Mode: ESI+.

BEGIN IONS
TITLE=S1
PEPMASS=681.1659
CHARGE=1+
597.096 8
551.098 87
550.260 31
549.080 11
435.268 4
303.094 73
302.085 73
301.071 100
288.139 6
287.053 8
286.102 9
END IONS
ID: Tentative composition C30H33O18+. tR 2967 s. Energy setting: 35.

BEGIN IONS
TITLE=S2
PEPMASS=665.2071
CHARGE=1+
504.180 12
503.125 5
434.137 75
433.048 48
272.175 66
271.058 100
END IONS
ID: Tentative composition C31H37O16+. A better scan would help confirm this. tR 2987 s. Energy setting: 35.

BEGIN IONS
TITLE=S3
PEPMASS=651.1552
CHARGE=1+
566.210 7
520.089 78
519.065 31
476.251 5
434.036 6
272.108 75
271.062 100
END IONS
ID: Ion formula C29H31O17+; adduct and structure open. A better scan would help confirm this. tR 2984 s. Energy setting: 35.

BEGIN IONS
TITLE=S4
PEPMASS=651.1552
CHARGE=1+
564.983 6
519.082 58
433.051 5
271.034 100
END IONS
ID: Ion formula C29H31O17+; adduct and structure open. A better scan would help confirm this. Much of the strong signal is not assigned to this ion. tR 2974 s. Energy setting: 35.

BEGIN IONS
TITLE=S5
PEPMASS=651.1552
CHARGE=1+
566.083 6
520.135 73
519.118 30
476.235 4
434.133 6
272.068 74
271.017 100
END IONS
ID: Likely formula C29H30O17 ([M+H]+, ion C29H31O17+). A better scan would help confirm this. Confidence 0.77. tR 2982 s. Energy setting: 35.
Peak formulas, by exact mass: 520.135 C28H24O10+• | 272.068 C15H12O5+•

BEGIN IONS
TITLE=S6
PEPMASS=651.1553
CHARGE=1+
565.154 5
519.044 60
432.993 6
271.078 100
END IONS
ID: Ion formula C29H31O17+; adduct and structure open. A better scan would help confirm this. tR 2976 s. Energy setting: 35.

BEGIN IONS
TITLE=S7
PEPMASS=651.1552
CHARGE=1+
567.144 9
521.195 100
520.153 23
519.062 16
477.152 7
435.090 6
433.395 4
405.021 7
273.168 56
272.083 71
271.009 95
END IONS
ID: Ion formula C29H31O17+; adduct and structure open. A better scan would help confirm this. Confidence 0.98. tR 2969 s. Energy setting: 35.
Peak formulas, by exact mass: 519.062 C19H19O17+ | 272.083 C19H12O2+• | 271.009 C10H7O9+

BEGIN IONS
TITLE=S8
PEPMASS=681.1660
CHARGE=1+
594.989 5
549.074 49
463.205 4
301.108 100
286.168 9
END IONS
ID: Likely formula C30H32O18 ([M+H]+, ion C30H33O18+). A better scan would help confirm this. Confidence 0.74. tR 2986 s. Energy setting: 35.
Peak formulas, by exact mass: 549.074 C20H21O18+ | 301.108 C17H17O5+

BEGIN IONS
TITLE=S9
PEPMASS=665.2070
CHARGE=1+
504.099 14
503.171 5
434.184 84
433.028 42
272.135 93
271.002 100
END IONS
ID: Tentative composition C31H37O16+. A better scan would help confirm this. tR 2985 s. Energy setting: 35.

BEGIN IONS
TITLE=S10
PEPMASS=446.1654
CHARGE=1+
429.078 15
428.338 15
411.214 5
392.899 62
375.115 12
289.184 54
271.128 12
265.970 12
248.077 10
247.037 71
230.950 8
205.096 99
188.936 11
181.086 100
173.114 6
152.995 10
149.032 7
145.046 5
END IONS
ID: Ion formula C19H28NO11+; adduct and structure open. A better scan would help confirm this. Much of the strong signal is not assigned to this ion. tR 2971 s. Energy setting: 35.

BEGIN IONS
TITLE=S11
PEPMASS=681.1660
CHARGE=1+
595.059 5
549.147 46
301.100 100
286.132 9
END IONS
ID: Likely formula C30H32O18 ([M+H]+, ion C30H33O18+). A better scan would help confirm this. Confidence 0.71. tR 2984 s. Energy setting: 35.
Peak formulas, by exact mass: 595.059 C24H19O18+ loss of C6H14 | 549.147 C22H29O16+ | 301.100 C24H13+

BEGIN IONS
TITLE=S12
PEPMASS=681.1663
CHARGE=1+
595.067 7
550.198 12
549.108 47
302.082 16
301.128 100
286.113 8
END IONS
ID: Likely formula C30H32O18 ([M+H]+, ion C30H33O18+). A better scan would help confirm this. Confidence 0.74. tR 2988 s. Energy setting: 35.
Peak formulas, by exact mass: 549.108 C21H25O17+ | 301.128 C14H21O7+

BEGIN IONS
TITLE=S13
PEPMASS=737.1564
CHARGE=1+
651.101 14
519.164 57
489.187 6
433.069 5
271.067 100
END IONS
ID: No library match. Candidate ion formulas, none certain: C35H39BrNaO11+, score 0.09. tR 2967 s. Energy setting: 35.

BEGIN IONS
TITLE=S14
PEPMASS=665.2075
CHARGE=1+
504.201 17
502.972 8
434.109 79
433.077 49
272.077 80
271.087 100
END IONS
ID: Tentative composition C31H37O16+. A better scan would help confirm this. Much of the strong signal is not assigned to this ion. tR 2989 s. Energy setting: 35.

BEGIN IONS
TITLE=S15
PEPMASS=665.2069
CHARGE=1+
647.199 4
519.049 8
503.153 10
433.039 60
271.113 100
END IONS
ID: Tentative composition C31H37O16+. A better scan would help confirm this. tR 2983 s. Energy setting: 35.

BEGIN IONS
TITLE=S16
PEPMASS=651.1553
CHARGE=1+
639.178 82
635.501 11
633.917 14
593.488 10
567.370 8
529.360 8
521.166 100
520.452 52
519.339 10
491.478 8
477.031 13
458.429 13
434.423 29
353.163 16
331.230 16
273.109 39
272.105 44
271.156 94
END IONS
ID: Ion formula C29H31O17+; adduct and structure open. A better scan would help confirm this. tR 2968 s. Energy setting: 35.

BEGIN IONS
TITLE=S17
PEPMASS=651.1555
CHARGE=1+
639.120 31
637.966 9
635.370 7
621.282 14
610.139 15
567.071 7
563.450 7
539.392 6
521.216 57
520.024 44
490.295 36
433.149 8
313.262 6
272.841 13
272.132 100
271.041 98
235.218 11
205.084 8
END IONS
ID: Ion formula C29H31O17+; adduct and structure open. A better scan would help confirm this. Much of the strong signal is not assigned to this ion. tR 2965 s. Energy setting: 35.

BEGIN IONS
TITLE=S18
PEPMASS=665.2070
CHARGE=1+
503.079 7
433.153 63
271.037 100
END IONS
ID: Tentative composition C31H37O16+. A better scan would help confirm this. tR 2985 s. Energy setting: 35.

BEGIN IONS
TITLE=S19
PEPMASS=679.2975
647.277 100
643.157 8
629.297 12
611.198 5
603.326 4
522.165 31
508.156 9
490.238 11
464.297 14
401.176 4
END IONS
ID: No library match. Candidate ion formulas, none certain: C41H44FN2O4S+, score 0.33. tR 2969 s. Energy setting: 35.

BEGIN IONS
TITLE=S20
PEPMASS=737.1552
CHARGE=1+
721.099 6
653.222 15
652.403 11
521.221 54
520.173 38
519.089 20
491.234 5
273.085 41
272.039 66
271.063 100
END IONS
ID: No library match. Candidate ion formulas, none certain: C24H39N2O20P2+, score 0.27. tR 2972 s. Energy setting: 35.

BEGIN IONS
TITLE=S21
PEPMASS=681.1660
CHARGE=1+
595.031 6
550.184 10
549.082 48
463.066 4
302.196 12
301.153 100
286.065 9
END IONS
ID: Ion formula C30H33O18+; adduct and structure open. A better scan would help confirm this. Much of the strong signal is not assigned to this ion. tR 2986 s. Energy setting: 35.

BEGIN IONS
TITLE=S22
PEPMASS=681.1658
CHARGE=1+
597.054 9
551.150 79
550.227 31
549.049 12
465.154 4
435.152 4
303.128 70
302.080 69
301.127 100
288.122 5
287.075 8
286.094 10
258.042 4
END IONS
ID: Tentative composition C30H33O18+. tR 2965 s. Energy setting: 35.

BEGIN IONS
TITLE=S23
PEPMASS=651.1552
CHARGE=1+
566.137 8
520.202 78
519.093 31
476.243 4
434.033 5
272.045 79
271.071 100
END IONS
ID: Ion formula C29H31O17+; adduct and structure open. A better scan would help confirm this. Much of the strong signal is not assigned to this ion. tR 2980 s. Energy setting: 35.

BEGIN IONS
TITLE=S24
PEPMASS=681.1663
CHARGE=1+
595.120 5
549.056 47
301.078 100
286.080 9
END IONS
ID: Likely formula C30H32O18 ([M+H]+, ion C30H33O18+). A better scan would help confirm this. Confidence 0.74. tR 2988 s. Energy setting: 35.
Peak formulas, by exact mass: 301.078 C9H17O11+

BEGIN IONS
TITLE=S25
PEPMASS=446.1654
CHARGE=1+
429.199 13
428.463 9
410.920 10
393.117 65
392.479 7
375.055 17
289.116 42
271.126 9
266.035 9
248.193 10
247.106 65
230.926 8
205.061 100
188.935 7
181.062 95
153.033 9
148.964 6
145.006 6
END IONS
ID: Ion formula C19H28NO11+; adduct and structure open. A better scan would help confirm this. Much of the strong signal is not assigned to this ion. tR 2969 s. Energy setting: 35.

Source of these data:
Listed for the study as a whole: Petroselinum crispum, blank sample
MS platform: LTQ-FT (Thermo Fisher Scientific)
This injection: organism: Petroselinum crispum; treatment: greenhouse grown, 34S labeled; cultivar: Paramount; tissue: shoot
Study: LC-MS analysis of parsley
Repository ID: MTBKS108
